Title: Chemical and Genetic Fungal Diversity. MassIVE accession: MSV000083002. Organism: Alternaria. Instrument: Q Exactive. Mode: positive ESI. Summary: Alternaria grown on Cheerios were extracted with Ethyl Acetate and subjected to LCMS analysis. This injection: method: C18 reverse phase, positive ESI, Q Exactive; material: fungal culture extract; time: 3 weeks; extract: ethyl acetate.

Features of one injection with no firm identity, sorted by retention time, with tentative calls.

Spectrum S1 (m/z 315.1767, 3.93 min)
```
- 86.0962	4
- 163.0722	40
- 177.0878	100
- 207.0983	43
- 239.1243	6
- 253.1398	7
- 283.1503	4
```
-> Tentative composition C12H23N6O4+. Another ion of the same compound would help confirm this.

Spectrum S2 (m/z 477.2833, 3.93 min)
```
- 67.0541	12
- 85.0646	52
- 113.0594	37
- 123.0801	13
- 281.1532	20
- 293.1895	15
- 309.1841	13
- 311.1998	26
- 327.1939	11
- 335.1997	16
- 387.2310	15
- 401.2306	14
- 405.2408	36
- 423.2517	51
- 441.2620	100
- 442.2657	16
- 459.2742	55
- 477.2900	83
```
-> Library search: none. No formula scored well. Neutral losses: H2O to 459.2742, 2 H2O to 441.2620, 3 H2O to 423.2517. Small ions: 123.0801 C8H11O+, 113.0594 C6H9O2+, 85.0646 C5H9O+, 67.0541 C5H7+.

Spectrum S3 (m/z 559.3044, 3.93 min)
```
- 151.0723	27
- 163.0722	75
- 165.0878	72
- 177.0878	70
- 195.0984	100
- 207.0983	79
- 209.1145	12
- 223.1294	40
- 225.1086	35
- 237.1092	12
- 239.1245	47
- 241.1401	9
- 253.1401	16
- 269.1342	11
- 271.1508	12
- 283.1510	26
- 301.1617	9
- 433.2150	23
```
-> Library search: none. Candidate ion formulas, none certain: C30H48NaO6S+ (93% of fragment height).

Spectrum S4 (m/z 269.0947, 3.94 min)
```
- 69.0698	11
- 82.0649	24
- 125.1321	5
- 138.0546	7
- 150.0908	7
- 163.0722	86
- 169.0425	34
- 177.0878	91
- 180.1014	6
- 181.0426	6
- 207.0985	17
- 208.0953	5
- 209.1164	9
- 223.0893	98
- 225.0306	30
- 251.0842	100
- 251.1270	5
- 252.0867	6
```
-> Ion C12H17N2O3S+, likely [M+H]+ of C12H16N2O3S; structure open. (p = 0.79).
Fragment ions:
  69.0698 C5H9+
  82.0649 C5H8N+ loss of C7H9NO3S
  125.1321 C9H17+ loss of C3N2O3S
  138.0546 C7H8NO2+ loss of C5H9NOS
  150.0908 C9H12NO+ loss of C3H5NO2S
  169.0425 C7H9N2OS+ loss of C5H8O2
  180.1014 C10H14NO2+ loss of C2H3NOS
  181.0426 C8H9N2OS+ loss of C4H8O2
  208.0953 C11H14NO3+ loss of CH3NS
  209.1164 C12H17O3+ loss of N2S
  223.0893 C11H15N2OS+ loss of CH2O2
  251.0842 C12H15N2O2S+ loss of H2O

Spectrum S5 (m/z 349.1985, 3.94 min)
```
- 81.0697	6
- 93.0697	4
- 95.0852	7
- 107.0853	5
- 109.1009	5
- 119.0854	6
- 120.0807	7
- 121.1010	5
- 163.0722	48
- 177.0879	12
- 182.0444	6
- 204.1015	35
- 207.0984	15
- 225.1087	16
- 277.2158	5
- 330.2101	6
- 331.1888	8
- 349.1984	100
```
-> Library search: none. No formula scored well. Neutral losses: H2O to 331.1888. Small ions: 121.1010 C9H13+, 120.0807 C8H10N+, 119.0854 C9H11+, 109.1009 C8H13+, 107.0853 C8H11+, 95.0852 C7H11+, 93.0697 C7H9+, 81.0697 C6H9+. Often a marker: 120.0807 (phenylalanine immonium); isomers are possible.

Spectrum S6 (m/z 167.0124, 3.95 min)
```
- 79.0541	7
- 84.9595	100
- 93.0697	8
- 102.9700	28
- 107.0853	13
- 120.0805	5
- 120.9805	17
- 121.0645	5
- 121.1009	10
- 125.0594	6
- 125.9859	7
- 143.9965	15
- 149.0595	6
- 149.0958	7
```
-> Reads as inorganic or metal-containing ion. (p = 0.80)

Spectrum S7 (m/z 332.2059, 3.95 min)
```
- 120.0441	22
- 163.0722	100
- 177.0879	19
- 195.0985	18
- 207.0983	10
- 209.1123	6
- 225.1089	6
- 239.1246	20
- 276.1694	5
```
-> Tentative composition C16H30NO6+. A better scan would help confirm this. Some main peaks are unassigned, so the spectrum may be mixed.

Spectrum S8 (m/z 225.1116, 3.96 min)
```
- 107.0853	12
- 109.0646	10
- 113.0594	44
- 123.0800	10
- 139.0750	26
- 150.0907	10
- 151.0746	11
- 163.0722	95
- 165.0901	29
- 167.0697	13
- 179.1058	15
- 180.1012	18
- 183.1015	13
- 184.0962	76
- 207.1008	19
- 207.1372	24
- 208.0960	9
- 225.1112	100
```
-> Composition C12H17O4+; not identified further.
